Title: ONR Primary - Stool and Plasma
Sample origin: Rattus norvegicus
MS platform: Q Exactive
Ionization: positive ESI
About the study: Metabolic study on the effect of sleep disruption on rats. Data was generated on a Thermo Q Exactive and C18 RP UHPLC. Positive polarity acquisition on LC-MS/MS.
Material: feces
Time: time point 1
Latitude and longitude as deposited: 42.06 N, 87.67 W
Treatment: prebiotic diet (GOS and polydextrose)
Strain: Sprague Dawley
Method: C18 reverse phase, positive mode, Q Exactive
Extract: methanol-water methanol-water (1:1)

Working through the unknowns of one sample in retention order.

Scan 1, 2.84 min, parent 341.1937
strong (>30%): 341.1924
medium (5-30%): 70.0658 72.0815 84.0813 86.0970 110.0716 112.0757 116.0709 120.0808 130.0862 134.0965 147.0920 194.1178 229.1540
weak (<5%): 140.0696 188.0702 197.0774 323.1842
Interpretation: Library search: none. Ranked ion formulas (unconfirmed): C14H25N6O4+, score 0.26. Mass differences fit H2O to 323.1842. Fragments with one fitting formula: 147.0920 C9H11N2+, 134.0965 C9H12N+, 130.0862 C6H12NO2+, 120.0808 C8H10N+, 116.0709 C5H10NO2+, 112.0757 C6H10NO+, 110.0716 C5H8N3+, 86.0970 C5H12N+, 84.0813 C5H10N+, 72.0815 C4H10N+, 70.0658 C4H8N+.

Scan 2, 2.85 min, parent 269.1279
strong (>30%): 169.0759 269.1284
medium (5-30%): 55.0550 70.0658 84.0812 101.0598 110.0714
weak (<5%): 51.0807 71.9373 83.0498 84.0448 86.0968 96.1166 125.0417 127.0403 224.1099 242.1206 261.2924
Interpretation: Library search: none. Ranked ion formulas (unconfirmed): C16H17N2O2+, score 0.93. If right, neutral C16H16N2O2, [M+H]+. If C16H17N2O2+: fragments: 169.0759 C11H9N2+, 101.0598 C5H9O2+, 84.0812 C5H10N+, 84.0448 C4H6NO+, 83.0498 C5H7O+, 70.0658 C4H8N+, 55.0550 C4H7+.

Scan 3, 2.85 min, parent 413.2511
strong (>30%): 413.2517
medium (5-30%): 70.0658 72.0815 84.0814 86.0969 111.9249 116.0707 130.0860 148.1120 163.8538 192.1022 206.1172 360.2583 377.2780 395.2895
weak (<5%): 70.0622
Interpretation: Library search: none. No formula scored well. Fragments with one fitting formula: 148.1120 C10H14N+, 116.0707 C5H10NO2+, 86.0969 C5H12N+, 84.0814 C5H10N+, 72.0815 C4H10N+, 70.0658 C4H8N+.

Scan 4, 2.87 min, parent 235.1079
strong (>30%): 191.0815 [C10H11N2O2+ (loss of C2H4O)] 217.0971 [C12H13N2O2+ (loss of H2O)] 235.1072 [C12H15N2O3+ precursor]
medium (5-30%): 84.0811 [C5H10N+ (loss of C7H5NO3)] 147.0914 [C9H11N2+ (loss of C3H4O3)] 189.1022 [C11H13N2O+ (loss of CH2O2)] 218.1009
weak (<5%): 53.0527 67.0618 95.0858 98.9128 133.1009 145.0760 161.1070 [C10H13N2+ (loss of C2H2O3)] 173.0708 [C10H9N2O+ (loss of C2H6O2)] 192.0839
Interpretation: [M+H]+ of C12H14N2O3; best candidate, uncertain: 4-(2-hydroxyethyl)-6,7-dimethyl-1H-quinoxaline-2,3-dione, Cc1cc2[nH]c(=O)c(=O)n(CCO)c2cc1C.
Chance of each structure for C12H14N2O3 [M+H]+: 4-(2-hydroxyethyl)-6,7-dimethyl-1H-quinoxaline-2,3-dione, Cc1cc2[nH]c(=O)c(=O)n(CCO)c2cc1C 56% | something else 44%

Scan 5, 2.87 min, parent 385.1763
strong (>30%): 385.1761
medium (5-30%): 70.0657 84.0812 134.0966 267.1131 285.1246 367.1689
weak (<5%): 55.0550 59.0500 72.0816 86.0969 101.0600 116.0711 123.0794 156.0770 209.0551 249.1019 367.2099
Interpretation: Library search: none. Ranked ion formulas (unconfirmed): C21H25N2O5+, score 0.34. Fragments with one fitting formula: 156.0770 C6H10N3O2+, 134.0966 C9H12N+, 116.0711 C5H10NO2+, 101.0600 C5H9O2+, 86.0969 C5H12N+, 84.0812 C5H10N+, 72.0816 C4H10N+, 70.0657 C4H8N+, 55.0550 C4H7+.

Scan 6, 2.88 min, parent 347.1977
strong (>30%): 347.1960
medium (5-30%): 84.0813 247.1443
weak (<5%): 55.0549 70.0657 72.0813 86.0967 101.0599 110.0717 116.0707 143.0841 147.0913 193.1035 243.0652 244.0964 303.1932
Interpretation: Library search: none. No formula scored well. Fragments with one fitting formula: 147.0913 C9H11N2+, 116.0707 C5H10NO2+, 101.0599 C5H9O2+, 86.0967 C5H12N+, 84.0813 C5H10N+, 72.0813 C4H10N+, 70.0657 C4H8N+, 55.0549 C4H7+.

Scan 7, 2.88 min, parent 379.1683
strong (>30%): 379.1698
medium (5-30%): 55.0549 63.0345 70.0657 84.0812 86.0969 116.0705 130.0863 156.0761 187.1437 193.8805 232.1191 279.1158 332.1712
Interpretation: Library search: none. No formula scored well. Fragments with one fitting formula: 130.0863 C6H12NO2+, 116.0705 C5H10NO2+, 86.0969 C5H12N+, 84.0812 C5H10N+, 70.0657 C4H8N+, 55.0549 C4H7+.

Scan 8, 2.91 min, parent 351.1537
strong (>30%): 238.0685 [C9H13NNaO5+ (loss of C6H11NO)] 351.1514 [C15H24N2NaO6+ precursor]
medium (5-30%): 70.0657 [C4H8N+] 84.0814 [C5H10N+] 86.0970 [C5H12N+] 120.0807 [C8H10N+] 157.1337 [C8H17N2O+ (loss of C7H7NaO5)] 194.0423 [C7H9NNaO4+ (loss of C8H15NO2)]
weak (<5%): 60.0020 72.0816 94.0728 116.0701 130.0867 137.9019 142.8675 239.0711
Interpretation: Ion C15H24N2NaO6+, likely [M+Na]+ of C15H24N2O6; structure open. Another ion of the same compound would help confirm this.

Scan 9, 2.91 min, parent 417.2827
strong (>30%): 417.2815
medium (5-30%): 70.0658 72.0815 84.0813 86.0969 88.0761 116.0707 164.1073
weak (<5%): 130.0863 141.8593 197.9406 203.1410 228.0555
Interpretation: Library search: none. No formula scored well. Fragments with one fitting formula: 164.1073 C10H14NO+, 130.0863 C6H12NO2+, 116.0707 C5H10NO2+, 88.0761 C4H10NO+, 86.0969 C5H12N+, 84.0813 C5H10N+, 72.0815 C4H10N+, 70.0658 C4H8N+.

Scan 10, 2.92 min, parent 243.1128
strong (>30%): 130.0651 [C9H8N+ (loss of C5H7NO2)] 150.0549 [C8H8NO2+ (loss of C6H7N)] 156.0807 [C11H10N+ (loss of C3H5NO2)] 170.0964 [C12H12N+ (loss of C2H3NO2)] 243.1131 [C14H15N2O2+ precursor]
medium (5-30%): 84.0813 [C5H10N+ (loss of C9H5NO2)] 106.0655 [C7H8N+ (loss of C7H7NO2)] 124.0396 [C6H6NO2+ (loss of C8H9N)] 146.0598 [C9H8NO+ (loss of C5H7NO)] 168.0812 [C12H10N+ (loss of C2H5NO2)] 171.1000 182.0964 [C13H12N+ (loss of CH3NO2)] 188.0703 [C11H10NO2+ (loss of C3H5N)]
weak (<5%): 114.0553 [C5H8NO2+ (loss of C9H7N)] 129.0694 [C10H9+ (loss of C4H6N2O2)] 143.0858 144.0812 [C10H10N+ (loss of C4H5NO2)] 169.0882
Interpretation: Best ion formula, uncertain: C14H15N2O2+.
Chance of each structure for C14H14N2O2 [M+H]+: C=CC1NC(C(=O)O)Cc2c1[nH]c1ccccc21 (in silico) 13% | something else 87%

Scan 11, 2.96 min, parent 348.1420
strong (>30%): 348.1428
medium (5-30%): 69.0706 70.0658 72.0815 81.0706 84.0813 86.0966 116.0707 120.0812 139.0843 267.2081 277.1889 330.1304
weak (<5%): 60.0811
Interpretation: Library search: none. No formula scored well. Fragments with one fitting formula: 120.0812 C8H10N+, 116.0707 C5H10NO2+, 86.0966 C5H12N+, 84.0813 C5H10N+, 81.0706 C6H9+, 72.0815 C4H10N+, 70.0658 C4H8N+, 69.0706 C5H9+, 60.0811 C3H10N+.

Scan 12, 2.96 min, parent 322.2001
strong (>30%): 322.2013 [C18H28NO4+ precursor]
medium (5-30%): 55.0550 [C4H7+] 70.0657 [C4H8N+] 82.0659 [C5H8N+] 84.0814 [C5H10N+] 86.0968 [C5H12N+] 89.0425 101.0600 [C5H9O2+] 116.0707 [C5H10NO2+] 120.0813 [C8H10N+] 126.8311 130.0866 [C6H12NO2+ (loss of C12H16O2)] 136.0621 151.0861 177.1385 204.1380 [C13H18NO+ (loss of C5H10O3)] 222.1493 [C13H20NO2+ (loss of C5H8O2)] 242.8977
Interpretation: Best ion formula, uncertain: C18H28NO4+. This scan alone may not settle the call.

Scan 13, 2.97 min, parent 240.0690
strong (>30%): 120.0810 [C8H10N+ (loss of C3H4O3S)] 164.0705 [C9H10NO2+ (loss of C2H4OS)]
medium (5-30%): 83.0133 [C4H3O2+ (loss of C7H11NOS)] 110.0602 [C6H8NO+ (loss of C5H6O2S)] 131.0162 [C5H7O2S+ (loss of C6H7NO)] 165.0743 166.0687 [C9H12NS+ (loss of C2H2O3)] 178.0863 [C10H12NO2+ (loss of CH2OS)] 192.0655 [C10H10NO3+ (loss of CH4S)] 212.0739 [C10H14NO2S+ (loss of CO)] 240.0690 [C11H14NO3S+ precursor]
weak (<5%): 84.0812 94.0655 [C6H8N+ (loss of C5H6O3S)] 103.0216 118.0652 134.0961 [C9H12N+ (loss of C2H2O3S)] 146.0598 194.1179
Interpretation: Best ion formula, uncertain: C11H14NO3S+.
Chance of each structure for C11H13NO3S [M+H]+: CSCCC1C(=O)OCc2ccc(C=O)n21 10% | something else 90%

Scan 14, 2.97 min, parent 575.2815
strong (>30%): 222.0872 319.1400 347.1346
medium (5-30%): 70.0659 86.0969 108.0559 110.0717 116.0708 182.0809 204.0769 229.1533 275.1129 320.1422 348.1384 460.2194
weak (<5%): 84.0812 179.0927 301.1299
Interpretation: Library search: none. No formula scored well. Fragments with one fitting formula: 116.0708 C5H10NO2+, 108.0559 C5H6N3+, 86.0969 C5H12N+, 70.0659 C4H8N+.

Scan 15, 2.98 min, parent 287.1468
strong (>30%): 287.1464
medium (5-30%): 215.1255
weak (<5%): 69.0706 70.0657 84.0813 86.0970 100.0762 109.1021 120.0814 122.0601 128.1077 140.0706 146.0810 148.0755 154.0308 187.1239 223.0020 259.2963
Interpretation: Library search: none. No formula scored well. Fragments with one fitting formula: 140.0706 C7H10NO2+, 128.1077 C7H14NO+, 122.0601 C7H8NO+, 120.0814 C8H10N+, 100.0762 C5H10NO+, 86.0970 C5H12N+, 84.0813 C5H10N+, 70.0657 C4H8N+.

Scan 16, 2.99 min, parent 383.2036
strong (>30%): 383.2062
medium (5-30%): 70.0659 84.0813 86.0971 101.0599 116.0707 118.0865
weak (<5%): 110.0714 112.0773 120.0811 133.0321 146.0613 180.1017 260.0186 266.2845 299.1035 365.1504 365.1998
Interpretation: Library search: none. No formula scored well. Fragments with one fitting formula: 120.0811 C8H10N+, 118.0865 C5H12NO2+, 116.0707 C5H10NO2+, 110.0714 C5H8N3+, 101.0599 C5H9O2+, 86.0971 C5H12N+, 84.0813 C5H10N+, 70.0659 C4H8N+.

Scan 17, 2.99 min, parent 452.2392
strong (>30%): 100.0760 [C5H10NO+] 146.0811 [C6H12NO3+] 259.1650 [C12H23N2O4+ (loss of C10H11NO3)]
medium (5-30%): 86.0969 [C5H12N+]
weak (<5%): 70.0657 82.0656 84.0812 116.0706 120.0810 128.0707 147.0841 156.0650 173.0921 213.1586 241.1545 [C12H21N2O3+] 260.1667 279.1715 287.1602 [C13H23N2O5+ (loss of C9H11NO2)]
Interpretation: Ion C22H34N3O7+, likely [M+H]+ of C22H33N3O7; structure open.

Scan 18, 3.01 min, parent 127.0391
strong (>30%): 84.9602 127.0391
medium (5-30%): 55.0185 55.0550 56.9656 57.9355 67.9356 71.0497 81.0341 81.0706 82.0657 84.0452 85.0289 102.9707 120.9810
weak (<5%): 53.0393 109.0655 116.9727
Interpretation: Ion formula C6H7O3+; adduct and structure open. This scan alone may not settle the call.

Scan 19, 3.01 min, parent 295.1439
strong (>30%): 195.0917 [C13H11N2+ (loss of C5H8O2)] 295.1444 [C18H19N2O2+ precursor]
medium (5-30%): 55.0550 [C4H7+] 101.0601 [C5H9O2+ (loss of C13H10N2)]
weak (<5%): 59.0499 [C3H7O+] 70.0659 72.0814 83.0497 [C5H7O+] 84.0814 [C5H10N+] 86.0969 136.0767 146.0603 196.0957 206.1176 267.0608 282.9333
Interpretation: [M+H]+ of C18H18N2O2; best candidate, uncertain: 5-(2-phenylbenzimidazol-1-yl)pentanoic acid, O=C(O)CCCCn1c(-c2ccccc2)nc2ccccc21.
Chance of each structure for C18H18N2O2 [M+H]+: 5-(2-phenylbenzimidazol-1-yl)pentanoic acid, O=C(O)CCCCn1c(-c2ccccc2)nc2ccccc21 62% | 5-(acridin-9-ylamino)pentanoic acid, O=C(O)CCCCNc1c2ccccc2nc2ccccc12 3% | something else 35%

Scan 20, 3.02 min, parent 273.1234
strong (>30%): 84.0813 [C5H10N+ (loss of C10H7NO3)] 162.0549 [C9H8NO2+ (loss of C6H9NO)] 273.1231 [C15H17N2O3+ precursor]
weak (<5%): 85.0847 163.0586
Interpretation: Best ion formula, uncertain: C15H17N2O3+.

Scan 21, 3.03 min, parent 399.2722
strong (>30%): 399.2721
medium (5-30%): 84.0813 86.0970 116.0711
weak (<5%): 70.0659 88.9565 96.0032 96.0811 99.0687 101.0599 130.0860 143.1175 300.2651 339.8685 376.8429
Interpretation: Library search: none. No formula scored well. Fragments with one fitting formula: 116.0711 C5H10NO2+, 101.0599 C5H9O2+, 96.0811 C6H10N+, 86.0970 C5H12N+, 84.0813 C5H10N+, 70.0659 C4H8N+.

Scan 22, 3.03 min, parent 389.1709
strong (>30%): 289.1181 [C15H17N2O4+ (loss of C5H8O2)] 389.1697 [C20H25N2O6+ precursor]
medium (5-30%): 84.0813 [C5H10N+]
weak (<5%): 55.0550 [C4H7+] 65.9565 70.0656 [C4H8N+] 72.0813 [C4H10N+] 83.0496 [C5H7O+] 86.0968 [C5H12N+] 101.0599 [C5H9O2+] 110.0718 116.0708 [C5H10NO2+] 120.0805 [C8H10N+] 159.1117 164.0702 189.0660 [C10H9N2O2+] 290.1198 371.1597 [C20H23N2O5+ (loss of H2O)]
Interpretation: Ion C20H25N2O6+, likely [M+H]+ of C20H24N2O6; structure open. This scan alone may not settle the call.

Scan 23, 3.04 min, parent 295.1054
strong (>30%): 195.0914 [C13H11N2+ (loss of C2H5NaO3)] 295.1053 [C15H16N2NaO3+ precursor]
medium (5-30%): 55.0551 [C4H7+] 84.0813 [C5H10N+] 101.0601 [C5H9O2+ (loss of C10H7N2NaO)]
weak (<5%): 70.0658 [C4H8N+] 72.0815 [C4H10N+] 83.0497 [C5H7O+] 136.0755 [C8H10NO+ (loss of C7H6NNaO2)] 178.0860 [C10H12NO2+ (loss of C5H4NNaO)] 206.1175 215.1548 259.1436
Interpretation: Ion C15H16N2NaO3+, likely [M+Na]+ of C15H16N2O3; structure open. Another ion of the same compound would help confirm this.

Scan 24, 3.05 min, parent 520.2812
strong (>30%): 206.1175 [C12H16NO2+] 520.2824 [C22H42N5O7S+ precursor]
medium (5-30%): 70.0659 [C4H8N+] 72.0814 [C4H10N+] 84.0813 [C5H10N+] 86.0969 [C5H12N+] 107.0491 [C7H7O+] 112.1127 [C7H14N+] 116.0708 [C5H10NO2+] 156.0776 [C6H10N3O2+] 220.1328 [C13H18NO2+] 221.7934 225.1821 277.1932 298.7210 425.2414 444.0983 515.0482
Interpretation: Ion C22H42N5O7S+, likely [M+H]+ of C22H41N5O7S; structure open. This scan alone may not settle the call.

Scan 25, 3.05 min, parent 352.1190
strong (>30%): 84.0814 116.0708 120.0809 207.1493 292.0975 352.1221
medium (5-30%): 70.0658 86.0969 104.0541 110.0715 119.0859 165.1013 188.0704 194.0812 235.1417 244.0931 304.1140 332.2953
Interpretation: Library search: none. No formula scored well. Fragments with one fitting formula: 120.0809 C8H10N+, 119.0859 C9H11+, 116.0708 C5H10NO2+, 110.0715 C5H8N3+, 86.0969 C5H12N+, 84.0814 C5H10N+, 70.0658 C4H8N+.
